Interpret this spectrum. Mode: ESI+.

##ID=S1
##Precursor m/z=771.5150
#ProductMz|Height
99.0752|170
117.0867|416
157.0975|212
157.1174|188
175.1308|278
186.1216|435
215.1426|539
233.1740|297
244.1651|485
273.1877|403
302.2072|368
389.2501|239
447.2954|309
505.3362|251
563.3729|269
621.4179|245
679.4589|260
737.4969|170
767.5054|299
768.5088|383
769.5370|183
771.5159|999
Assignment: No confident formula. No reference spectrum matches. Observed at 375 s.

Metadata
Source: Homo sapiens
MS platform: maXis
Clinical group: healthy
Material: skin
Study: DrugMetabolism
